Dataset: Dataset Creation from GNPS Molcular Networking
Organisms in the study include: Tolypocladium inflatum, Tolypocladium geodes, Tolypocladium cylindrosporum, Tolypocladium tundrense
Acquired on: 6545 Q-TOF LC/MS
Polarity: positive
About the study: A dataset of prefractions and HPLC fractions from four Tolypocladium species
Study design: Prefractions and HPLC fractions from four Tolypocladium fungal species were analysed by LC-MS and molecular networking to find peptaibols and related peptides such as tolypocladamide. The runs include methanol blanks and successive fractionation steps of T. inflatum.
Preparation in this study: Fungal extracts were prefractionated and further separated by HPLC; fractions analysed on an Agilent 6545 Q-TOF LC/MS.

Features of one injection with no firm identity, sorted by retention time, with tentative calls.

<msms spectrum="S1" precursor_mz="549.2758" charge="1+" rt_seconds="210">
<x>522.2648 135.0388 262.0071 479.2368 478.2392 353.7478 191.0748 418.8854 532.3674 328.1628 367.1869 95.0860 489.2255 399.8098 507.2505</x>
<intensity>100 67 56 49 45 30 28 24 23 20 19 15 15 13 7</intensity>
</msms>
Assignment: Neutral losses: HCN to 522.2648. By mass alone: 95.0860 C7H11+. Formula: undetermined. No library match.

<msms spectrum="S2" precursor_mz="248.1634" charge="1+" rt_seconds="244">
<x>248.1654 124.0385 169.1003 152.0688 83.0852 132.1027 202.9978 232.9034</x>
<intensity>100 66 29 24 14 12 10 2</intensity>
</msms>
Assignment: Fragments: 169.1003 C13H13+, 124.0385 C6H6NO2+, 83.0852 C6H11+. Tentatively Ciclonicate, CC1CC(OC(=O)c2cccnc2)CC(C)(C)C1 (C15H21NO2, [M+H]+).
Chance of each structure for C15H21NO2 [M+H]+: Ciclonicate, CC1CC(OC(=O)c2cccnc2)CC(C)(C)C1 53% | C=CC1CC(C)CC(C)C1c1c(O)cc[nH]c1=O 9% | CC1CC(C)C2c3c(cc[nH]c3=O)OC(C)C2C1 5% | not listed 33%

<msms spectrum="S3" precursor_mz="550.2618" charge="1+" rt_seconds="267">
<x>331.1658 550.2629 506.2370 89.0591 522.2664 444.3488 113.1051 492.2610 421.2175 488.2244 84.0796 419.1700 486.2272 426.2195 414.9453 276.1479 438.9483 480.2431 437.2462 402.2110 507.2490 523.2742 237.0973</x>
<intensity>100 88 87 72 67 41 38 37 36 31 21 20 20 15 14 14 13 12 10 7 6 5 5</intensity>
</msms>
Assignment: Neutral losses: CO to 522.2664, C5H7NO3 to 421.2175. By mass alone: 89.0591 C4H9O2+. Possible markers: 89.0591 (polyethylene glycol unit). Formula: undetermined. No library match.

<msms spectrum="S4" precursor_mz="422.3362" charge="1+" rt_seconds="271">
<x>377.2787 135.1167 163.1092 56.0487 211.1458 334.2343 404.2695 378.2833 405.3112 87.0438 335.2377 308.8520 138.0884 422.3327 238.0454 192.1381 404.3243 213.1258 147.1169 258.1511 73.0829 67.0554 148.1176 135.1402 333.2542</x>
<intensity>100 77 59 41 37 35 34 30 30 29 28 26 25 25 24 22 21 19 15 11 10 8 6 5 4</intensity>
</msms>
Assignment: Neutral losses: NH3 to 405.3112, H2O to 404.3243, C2H7N to 377.2787. Tentative formulas, best first: C24H44N3O3+, score 0.91. Top candidate: [M+H]+ of C24H43N3O3. Under C24H44N3O3+: peaks explained: 405.3112 C24H41N2O3+, 377.2787 C22H37N2O3+, 135.1167 C10H15+, 56.0487 C3H6N+. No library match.

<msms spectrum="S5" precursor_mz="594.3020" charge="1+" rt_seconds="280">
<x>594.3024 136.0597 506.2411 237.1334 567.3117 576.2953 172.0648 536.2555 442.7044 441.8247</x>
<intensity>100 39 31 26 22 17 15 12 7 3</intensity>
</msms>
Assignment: Tentative formulas, best first: C27H49NO11P+, score 0.72. Top candidate: [M+H]+ of C27H48NO11P. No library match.

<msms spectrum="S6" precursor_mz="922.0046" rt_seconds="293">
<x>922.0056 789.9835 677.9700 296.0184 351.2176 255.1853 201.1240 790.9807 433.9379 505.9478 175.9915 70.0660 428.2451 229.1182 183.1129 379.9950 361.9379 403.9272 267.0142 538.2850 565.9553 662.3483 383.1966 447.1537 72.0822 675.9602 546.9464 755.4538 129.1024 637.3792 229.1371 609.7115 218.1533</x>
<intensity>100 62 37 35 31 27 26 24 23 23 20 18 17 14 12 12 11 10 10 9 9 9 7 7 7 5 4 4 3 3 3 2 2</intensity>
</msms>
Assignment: By mass alone: 129.1024 C6H13N2O+, 70.0660 C4H8N+. Possible markers: 70.0660 (proline immonium). Formula: undetermined. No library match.

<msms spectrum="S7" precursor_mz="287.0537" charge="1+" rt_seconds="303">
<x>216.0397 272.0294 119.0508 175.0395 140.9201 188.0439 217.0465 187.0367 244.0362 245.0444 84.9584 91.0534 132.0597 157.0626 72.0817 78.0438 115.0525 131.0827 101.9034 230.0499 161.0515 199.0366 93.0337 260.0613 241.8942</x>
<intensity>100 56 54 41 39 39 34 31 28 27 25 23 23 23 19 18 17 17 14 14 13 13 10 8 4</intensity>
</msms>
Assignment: Neutral losses: C2H2O to 245.0444. Best ion formula, uncertain: C15H11O6+. Some main peaks are unassigned, so the spectrum may be mixed.

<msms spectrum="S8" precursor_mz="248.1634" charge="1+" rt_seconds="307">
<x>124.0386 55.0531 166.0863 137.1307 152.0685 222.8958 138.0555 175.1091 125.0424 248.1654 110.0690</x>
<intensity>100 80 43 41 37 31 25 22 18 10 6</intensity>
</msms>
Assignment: Peaks explained: 166.0863 C9H12NO2+, 124.0386 C6H6NO2+. Likely formula C15H21NO2 ([M+H]+, ion C15H22NO2+).

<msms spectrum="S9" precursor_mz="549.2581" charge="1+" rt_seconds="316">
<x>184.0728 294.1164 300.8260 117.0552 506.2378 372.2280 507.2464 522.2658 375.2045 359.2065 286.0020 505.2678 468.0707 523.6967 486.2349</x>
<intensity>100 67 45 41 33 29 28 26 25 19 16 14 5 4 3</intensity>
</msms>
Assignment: Neutral losses: C2H2O to 507.2464, CO2 to 505.2678. By mass alone: 117.0552 C5H9O3+. Formula: undetermined. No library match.

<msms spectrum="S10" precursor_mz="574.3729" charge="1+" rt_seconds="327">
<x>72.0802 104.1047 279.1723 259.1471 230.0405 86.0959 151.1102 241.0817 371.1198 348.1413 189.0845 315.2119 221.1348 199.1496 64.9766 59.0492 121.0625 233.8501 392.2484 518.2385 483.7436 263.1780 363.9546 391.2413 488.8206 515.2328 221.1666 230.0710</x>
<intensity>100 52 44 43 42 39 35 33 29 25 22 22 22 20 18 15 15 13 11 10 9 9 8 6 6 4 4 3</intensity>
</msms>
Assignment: By mass alone: 86.0959 C5H12N+, 72.0802 C4H10N+, 59.0492 C3H7O+. Possible markers: 86.0959 (leucine or isoleucine immonium). Formula: undetermined. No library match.

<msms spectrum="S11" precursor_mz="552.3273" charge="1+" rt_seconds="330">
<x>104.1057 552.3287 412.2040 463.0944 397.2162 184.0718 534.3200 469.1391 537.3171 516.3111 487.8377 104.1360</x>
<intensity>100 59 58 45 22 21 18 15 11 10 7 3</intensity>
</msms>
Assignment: Best ion formula, uncertain: C26H51NO9P+. This scan alone may not settle the call.

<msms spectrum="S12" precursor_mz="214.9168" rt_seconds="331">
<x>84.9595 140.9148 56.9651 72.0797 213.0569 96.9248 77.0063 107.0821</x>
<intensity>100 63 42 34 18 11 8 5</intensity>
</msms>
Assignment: Likely inorganic or metal-containing ion.

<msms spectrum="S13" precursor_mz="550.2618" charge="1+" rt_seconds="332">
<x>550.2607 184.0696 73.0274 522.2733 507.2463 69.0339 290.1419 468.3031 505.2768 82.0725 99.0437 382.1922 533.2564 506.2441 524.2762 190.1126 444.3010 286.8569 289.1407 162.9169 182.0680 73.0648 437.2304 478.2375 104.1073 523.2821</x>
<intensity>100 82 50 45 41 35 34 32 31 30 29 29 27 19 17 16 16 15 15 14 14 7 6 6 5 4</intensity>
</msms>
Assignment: By mass alone: 104.1073 C5H14NO+, 73.0274 C3H5O2+, 69.0339 C4H5O+. Formula: undetermined. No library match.

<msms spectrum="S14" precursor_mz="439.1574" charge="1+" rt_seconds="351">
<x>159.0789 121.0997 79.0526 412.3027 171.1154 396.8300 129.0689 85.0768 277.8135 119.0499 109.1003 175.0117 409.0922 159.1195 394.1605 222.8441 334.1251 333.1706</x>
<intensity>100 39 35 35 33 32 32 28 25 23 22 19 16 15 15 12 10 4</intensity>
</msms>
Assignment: By mass alone: 129.0689 C10H9+, 109.1003 C8H13+, 85.0768 C4H9N2+. Formula: undetermined. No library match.

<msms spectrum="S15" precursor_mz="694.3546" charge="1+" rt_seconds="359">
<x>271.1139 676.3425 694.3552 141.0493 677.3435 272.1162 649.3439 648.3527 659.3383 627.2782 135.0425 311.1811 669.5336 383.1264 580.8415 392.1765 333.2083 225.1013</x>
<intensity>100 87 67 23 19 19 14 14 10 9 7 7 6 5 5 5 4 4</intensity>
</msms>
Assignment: Neutral losses: H2O to 676.3425. Formula: undetermined. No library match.

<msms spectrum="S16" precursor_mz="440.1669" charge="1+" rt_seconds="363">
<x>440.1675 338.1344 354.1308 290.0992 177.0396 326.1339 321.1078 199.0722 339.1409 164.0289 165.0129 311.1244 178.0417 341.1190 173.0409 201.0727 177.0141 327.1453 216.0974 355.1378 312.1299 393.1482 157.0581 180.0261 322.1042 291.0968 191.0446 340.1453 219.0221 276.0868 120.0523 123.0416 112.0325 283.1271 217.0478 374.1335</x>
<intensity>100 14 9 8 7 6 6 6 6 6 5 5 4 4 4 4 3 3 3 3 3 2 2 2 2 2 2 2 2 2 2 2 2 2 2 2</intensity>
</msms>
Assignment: Neutral losses: C5H7NO3 to 311.1244. Best ion formula, uncertain: C20H22N7O5+. This scan alone may not settle the call.
Chance of each structure for C20H23N7O6 [M+H-H2O]+: 5,10-Methylenetetrahydrofolate, Nc1nc2c(c(=O)[nH]1)N1CN(c3ccc(C(=O)NC(CCC(=O)O)C(=O)O)cc3)CC1CN2 17% | not listed 83%
